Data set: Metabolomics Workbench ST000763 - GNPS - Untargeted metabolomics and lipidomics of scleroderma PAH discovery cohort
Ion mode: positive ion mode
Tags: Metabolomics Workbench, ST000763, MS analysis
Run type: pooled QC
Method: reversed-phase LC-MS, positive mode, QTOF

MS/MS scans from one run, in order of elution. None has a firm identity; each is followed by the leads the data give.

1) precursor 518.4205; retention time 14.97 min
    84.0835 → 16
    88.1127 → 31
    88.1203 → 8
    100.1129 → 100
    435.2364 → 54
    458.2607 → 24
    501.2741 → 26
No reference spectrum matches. Formula: undetermined. Low-mass fragments fit 100.1129 C6H14N+, 88.1127 C5H14N+.

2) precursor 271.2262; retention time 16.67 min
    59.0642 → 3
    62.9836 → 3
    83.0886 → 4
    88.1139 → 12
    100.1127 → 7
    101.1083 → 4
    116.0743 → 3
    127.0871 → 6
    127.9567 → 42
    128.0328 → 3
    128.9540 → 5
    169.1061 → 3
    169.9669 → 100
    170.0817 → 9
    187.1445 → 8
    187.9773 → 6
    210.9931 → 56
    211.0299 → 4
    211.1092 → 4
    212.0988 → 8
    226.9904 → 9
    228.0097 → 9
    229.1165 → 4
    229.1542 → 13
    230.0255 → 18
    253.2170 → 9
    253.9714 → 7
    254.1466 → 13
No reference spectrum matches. Formula: undetermined.

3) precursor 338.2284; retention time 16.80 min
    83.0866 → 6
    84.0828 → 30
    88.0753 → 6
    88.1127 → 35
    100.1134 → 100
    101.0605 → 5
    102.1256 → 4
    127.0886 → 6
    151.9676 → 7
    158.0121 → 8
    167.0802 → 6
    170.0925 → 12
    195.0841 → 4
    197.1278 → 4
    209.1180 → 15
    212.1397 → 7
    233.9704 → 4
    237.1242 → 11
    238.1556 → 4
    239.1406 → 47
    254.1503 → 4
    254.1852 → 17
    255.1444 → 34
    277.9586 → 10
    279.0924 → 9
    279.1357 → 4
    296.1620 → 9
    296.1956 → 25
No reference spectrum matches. Formula: undetermined. Low-mass fragments fit 88.1127 C5H14N+, 88.0753 C4H10NO+, 83.0866 C6H11+.

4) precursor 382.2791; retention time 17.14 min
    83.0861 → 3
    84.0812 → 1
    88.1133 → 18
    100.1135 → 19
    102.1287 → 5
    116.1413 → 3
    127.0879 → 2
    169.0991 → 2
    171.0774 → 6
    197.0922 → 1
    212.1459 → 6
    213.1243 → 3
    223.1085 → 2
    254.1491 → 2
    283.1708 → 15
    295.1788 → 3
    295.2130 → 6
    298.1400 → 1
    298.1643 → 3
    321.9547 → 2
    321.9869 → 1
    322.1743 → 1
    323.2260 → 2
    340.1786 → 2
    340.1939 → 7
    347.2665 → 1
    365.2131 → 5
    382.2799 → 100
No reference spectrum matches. Formula: undetermined. Low-mass fragments fit 102.1287 C6H16N+, 84.0812 C5H10N+, 83.0861 C6H11+.

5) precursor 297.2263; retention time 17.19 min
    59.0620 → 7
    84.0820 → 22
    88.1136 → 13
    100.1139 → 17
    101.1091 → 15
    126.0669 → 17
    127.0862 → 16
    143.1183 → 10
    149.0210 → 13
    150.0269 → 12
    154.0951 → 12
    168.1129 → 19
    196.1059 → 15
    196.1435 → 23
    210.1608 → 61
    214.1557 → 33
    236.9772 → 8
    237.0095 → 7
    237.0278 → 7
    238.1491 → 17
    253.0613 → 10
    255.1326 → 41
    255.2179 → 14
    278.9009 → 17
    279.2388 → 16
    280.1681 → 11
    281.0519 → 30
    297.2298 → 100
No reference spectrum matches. Formula: undetermined. Precursor loses C2H2O to 255.2179. Low-mass fragments fit 168.1129 C8H14N3O+, 143.1183 C7H15N2O+.

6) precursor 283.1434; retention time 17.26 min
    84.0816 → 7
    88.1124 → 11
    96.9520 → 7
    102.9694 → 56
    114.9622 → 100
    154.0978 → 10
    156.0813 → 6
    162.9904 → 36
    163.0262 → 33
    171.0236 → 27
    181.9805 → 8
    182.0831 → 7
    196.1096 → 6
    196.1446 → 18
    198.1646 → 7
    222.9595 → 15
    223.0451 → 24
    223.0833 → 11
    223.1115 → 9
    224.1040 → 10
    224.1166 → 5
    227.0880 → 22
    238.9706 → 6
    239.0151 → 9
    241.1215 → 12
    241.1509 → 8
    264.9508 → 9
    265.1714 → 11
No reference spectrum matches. Formula: undetermined. Low-mass fragments fit 156.0813 C11H10N+, 88.1124 C5H14N+, 84.0816 C5H10N+.

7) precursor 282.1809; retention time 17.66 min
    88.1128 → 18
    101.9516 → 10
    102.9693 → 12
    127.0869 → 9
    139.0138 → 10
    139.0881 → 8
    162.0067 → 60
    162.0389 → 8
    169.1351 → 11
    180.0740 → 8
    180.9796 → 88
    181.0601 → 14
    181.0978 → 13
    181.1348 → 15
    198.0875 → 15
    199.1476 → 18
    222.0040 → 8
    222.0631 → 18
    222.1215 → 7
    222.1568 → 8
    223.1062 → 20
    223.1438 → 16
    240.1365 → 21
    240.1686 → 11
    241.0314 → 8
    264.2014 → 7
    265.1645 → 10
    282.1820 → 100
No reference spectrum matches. Formula: undetermined. Low-mass fragments fit 139.0138 C5H3N2O3+, 88.1128 C5H14N+.

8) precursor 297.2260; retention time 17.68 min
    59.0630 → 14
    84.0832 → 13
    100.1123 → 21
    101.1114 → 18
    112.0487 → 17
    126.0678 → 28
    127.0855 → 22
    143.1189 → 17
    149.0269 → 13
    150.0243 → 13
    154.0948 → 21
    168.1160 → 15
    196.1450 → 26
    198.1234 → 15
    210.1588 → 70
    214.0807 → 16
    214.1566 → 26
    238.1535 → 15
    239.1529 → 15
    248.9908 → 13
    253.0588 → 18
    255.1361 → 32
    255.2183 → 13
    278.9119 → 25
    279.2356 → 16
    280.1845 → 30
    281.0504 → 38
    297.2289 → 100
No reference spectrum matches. Formula: undetermined. Precursor loses C3H9N to 238.1535. Low-mass fragments fit 143.1189 C7H15N2O+, 100.1123 C6H14N+.

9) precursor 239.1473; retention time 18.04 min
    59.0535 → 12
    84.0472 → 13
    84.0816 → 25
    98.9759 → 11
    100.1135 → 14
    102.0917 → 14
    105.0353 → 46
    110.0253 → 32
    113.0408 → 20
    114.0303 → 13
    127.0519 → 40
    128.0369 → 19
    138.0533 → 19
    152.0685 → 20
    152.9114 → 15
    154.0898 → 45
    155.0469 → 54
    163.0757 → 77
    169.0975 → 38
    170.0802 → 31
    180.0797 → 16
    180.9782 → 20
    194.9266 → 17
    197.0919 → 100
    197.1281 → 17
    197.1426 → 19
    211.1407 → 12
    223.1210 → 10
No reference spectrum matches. Formula: undetermined. Low-mass fragments fit 84.0816 C5H10N+. Possible markers: 84.0816 (lysine or pipecolate immonium).

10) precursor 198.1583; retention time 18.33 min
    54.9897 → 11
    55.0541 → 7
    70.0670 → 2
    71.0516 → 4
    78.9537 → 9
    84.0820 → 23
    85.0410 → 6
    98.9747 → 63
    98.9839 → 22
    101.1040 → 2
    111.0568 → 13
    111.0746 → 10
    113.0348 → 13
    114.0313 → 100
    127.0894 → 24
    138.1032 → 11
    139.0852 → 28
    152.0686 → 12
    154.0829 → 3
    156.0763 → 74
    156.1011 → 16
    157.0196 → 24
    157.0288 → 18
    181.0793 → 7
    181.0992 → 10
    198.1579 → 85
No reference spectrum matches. Formula: undetermined. Precursor loses C3H9N to 139.0852. Low-mass fragments fit 55.0541 C4H7+.
